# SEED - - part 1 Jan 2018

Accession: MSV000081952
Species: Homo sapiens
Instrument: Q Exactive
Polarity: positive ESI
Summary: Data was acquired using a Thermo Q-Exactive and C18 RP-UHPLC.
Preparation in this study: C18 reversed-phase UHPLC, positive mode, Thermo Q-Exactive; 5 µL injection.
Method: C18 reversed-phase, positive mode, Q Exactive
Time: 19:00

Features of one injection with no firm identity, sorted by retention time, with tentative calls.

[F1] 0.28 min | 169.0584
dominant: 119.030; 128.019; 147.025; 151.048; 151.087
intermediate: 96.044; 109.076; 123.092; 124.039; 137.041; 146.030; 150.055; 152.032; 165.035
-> Composition C5H10N2NaO3+; not identified further. A better scan would help confirm this.

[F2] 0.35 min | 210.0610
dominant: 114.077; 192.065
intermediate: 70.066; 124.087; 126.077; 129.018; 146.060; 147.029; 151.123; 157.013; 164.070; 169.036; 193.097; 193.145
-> No confident match or formula.

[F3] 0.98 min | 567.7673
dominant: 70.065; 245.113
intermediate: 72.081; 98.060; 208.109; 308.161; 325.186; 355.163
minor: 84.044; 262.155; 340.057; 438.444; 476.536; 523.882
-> By mass alone: 84.044 C4H6NO+, 72.081 C4H10N+, 70.065 C4H8N+.

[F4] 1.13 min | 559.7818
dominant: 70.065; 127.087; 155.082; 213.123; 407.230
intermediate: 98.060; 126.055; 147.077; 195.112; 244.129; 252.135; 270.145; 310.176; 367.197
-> By mass alone: 155.082 C7H11N2O2+, 147.077 C5H11N2O3+, 127.087 C6H11N2O+, 126.055 C6H8NO2+, 98.060 C5H8NO+, 70.065 C4H8N+.

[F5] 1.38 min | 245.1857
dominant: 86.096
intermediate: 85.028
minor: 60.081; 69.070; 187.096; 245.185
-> [M+H]+ of C12H24N2O3; a weak lead is Leucylleucine, CC(C)CC(N)C(=O)NC(CC(C)C)C(=O)O or something close to it. Class: Carboxylic acids and derivatives. (p = 0.56).
Assigned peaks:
  245.185 = precursor
  86.096 = C5H12N+
  85.028 = C4H5O2+
  69.070 = C5H9+
Ranked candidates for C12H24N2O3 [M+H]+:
  Leucylleucine, CC(C)CC(N)C(=O)NC(CC(C)C)C(=O)O: 0.56
  H-Leu-Ile-OH, CCC(C)C(NC(=O)C(N)CC(C)C)C(=O)O: 0.05
  H-Ile-Leu-OH, CCC(C)C(N)C(=O)NC(CC(C)C)C(=O)O: 0.04
  Isoleucylisoleucine, CCC(C)C(N)C(=O)NC(C(=O)O)C(C)CC: 0.03
  other: 0.32

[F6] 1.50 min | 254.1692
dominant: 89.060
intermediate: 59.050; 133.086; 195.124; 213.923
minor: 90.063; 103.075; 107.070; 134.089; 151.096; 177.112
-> By mass alone: 133.086 C6H13O3+, 107.070 C4H11O3+, 89.060 C4H9O2+.

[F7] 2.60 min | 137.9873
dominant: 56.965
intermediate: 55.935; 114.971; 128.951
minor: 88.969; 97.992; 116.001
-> Reads as inorganic or metal-containing ion. (p = 0.80)

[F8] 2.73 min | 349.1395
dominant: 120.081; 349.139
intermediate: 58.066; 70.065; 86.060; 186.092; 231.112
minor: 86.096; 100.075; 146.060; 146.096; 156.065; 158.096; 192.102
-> Mass differences fit C8H13NO5 to 146.060. Ranked ion formulas (unconfirmed): C17H21N2O6+ (score 0.69, explains 94%). The first would be C17H20N2O6 as [M+H]+. If C17H21N2O6+: fragments: 231.112 C13H15N2O2+, 192.102 C11H14NO2+, 186.092 C12H12NO+, 158.096 C11H12N+, 156.065 C7H10NO3+, 146.096 C10H12N+, 146.060 C9H8NO+, 120.081 C8H10N+, 100.075 C5H10NO+, 86.096 C5H12N+, 86.060 C4H8NO+, 70.065 C4H8N+, 58.066 C3H8N+.

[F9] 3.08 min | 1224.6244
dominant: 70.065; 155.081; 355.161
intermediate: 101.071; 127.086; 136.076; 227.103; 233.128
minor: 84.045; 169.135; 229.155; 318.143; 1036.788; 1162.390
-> By mass alone: 155.081 C7H11N2O2+, 136.076 C8H10NO+, 127.086 C6H11N2O+, 101.071 C4H9N2O+, 84.045 C4H6NO+, 70.065 C4H8N+.

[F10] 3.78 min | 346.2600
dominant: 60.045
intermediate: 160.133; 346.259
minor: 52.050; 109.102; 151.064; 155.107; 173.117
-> By mass alone: 173.117 C9H17O3+, 160.133 C8H18NO2+, 60.045 C2H6NO+. Ranked ion formulas (unconfirmed): C18H36NO5+ (score 0.37, explains 83%).

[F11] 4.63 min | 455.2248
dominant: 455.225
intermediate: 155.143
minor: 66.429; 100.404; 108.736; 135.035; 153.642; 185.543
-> Composition C21H36NaO9+; not identified further. This ion alone may not settle the call.

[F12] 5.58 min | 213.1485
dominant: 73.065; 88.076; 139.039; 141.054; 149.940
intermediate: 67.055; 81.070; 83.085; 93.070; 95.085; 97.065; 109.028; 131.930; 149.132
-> C12H21O3+; most likely C12H20O3 as [M+H]+. No structure assigned. (p = 0.72).
Assigned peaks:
  149.132 = C11H17+ (loss of CH2O2 + H2O)
  141.054 = C7H9O3+ (loss of C5H12)
  109.028 = C6H5O2+
  97.065 = C6H9O+
  95.085 = C7H11+
  93.070 = C7H9+
  83.085 = C6H11+
  81.070 = C6H9+
  73.065 = C4H9O+
  67.055 = C5H7+

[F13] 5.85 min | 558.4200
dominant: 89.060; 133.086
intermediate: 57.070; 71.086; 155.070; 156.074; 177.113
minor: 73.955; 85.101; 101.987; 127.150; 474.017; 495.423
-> Tentatively CCCCCCCCCOCCOCCOCCOCCOCCOCCOCCOCCOCCO (C27H56O10, [M+NH4]+). Class: Organooxygen compounds. (p = 0.51).
Assigned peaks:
  177.113 = C8H17O4+
  155.070 = C8H11O3+
  133.086 = C6H13O3+
  89.060 = C4H9O2+
  85.101 = C6H13+
  71.086 = C5H11+
  57.070 = C4H9+
Ranked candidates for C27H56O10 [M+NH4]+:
  CCCCCCCCCOCCOCCOCCOCCOCCOCCOCCOCCOCCO: 0.51
  other: 0.49

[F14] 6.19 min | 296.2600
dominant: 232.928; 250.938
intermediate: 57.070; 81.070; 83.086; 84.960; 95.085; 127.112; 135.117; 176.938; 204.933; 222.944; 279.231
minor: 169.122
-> Reads as inorganic or metal-containing ion. (p = 0.80)

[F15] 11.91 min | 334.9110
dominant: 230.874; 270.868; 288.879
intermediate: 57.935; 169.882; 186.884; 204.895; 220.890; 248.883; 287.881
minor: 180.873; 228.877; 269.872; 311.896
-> Reads as inorganic or metal-containing ion. (p = 0.80)

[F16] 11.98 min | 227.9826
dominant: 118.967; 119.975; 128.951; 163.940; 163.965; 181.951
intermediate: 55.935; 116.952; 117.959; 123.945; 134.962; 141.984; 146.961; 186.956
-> Reads as inorganic or metal-containing ion. (p = 0.80)

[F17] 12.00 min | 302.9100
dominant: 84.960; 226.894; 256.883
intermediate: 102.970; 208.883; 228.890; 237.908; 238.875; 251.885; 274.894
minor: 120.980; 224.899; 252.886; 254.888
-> Reads as inorganic or metal-containing ion. (p = 0.80)
